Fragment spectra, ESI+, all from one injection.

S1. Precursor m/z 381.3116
67.0546 5 C5H7+
70.0963 4
72.0811 100 C4H10N+
81.0703 8 C6H9+
89.1073 62 C4H13N2+
95.0858 14 C7H11+
98.0604 5 C5H8NO+
115.0870 3
119.0860 5 C9H11+
121.1019 5 C9H13+
123.0808 4
131.0862 5 C10H11+
137.0138 4
147.1175 6 C11H15+
173.1323 4 C13H17+
229.1943 5
257.1907 5
328.2625 5 C22H34NO+ loss of 2 H2O + NH3
346.2755 14
363.3014 41 C22H39N2O2+ loss of H2O
381.3138 24 precursor
Interpretation: Likely formula C22H40N2O3 ([M+H]+, ion C22H41N2O3+). (p = 0.81). tR 249 s.
Candidates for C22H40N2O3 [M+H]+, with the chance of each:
  CCCCCC(O)C=CC1CCC(=O)C1CCCCC(=O)NCCCCN (in silico), p=0.11
  not listed, p=0.89

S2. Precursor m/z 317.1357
100.1222 6
133.1018 6 C10H13+ loss of C6H9NaO5
261.0874 6
299.1256 8 C16H20NaO4+ loss of H2O
317.1358 100 precursor
Interpretation: Likely formula C16H22O5 ([M+Na]+, ion C16H22NaO5+). (p = 0.71). tR 236 s.

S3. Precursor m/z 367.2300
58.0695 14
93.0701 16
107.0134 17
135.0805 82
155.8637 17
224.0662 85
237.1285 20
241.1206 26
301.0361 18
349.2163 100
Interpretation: By mass alone: 135.0805 C9H11O+, 93.0701 C7H9+. No confident formula. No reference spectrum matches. tR 237 s.

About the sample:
Sample origin: Rattus norvegicus
Acquired on: Q Exactive
Study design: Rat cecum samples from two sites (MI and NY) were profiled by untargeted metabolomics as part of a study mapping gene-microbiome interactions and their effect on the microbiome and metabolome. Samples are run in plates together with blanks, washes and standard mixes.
Sample: extract: 50% MeOH; method: C18 reverse phase, positive mode, Q Exactive; setting: site NY; material: cecum
Project: CMI - SEED - Cecum Metabolomics
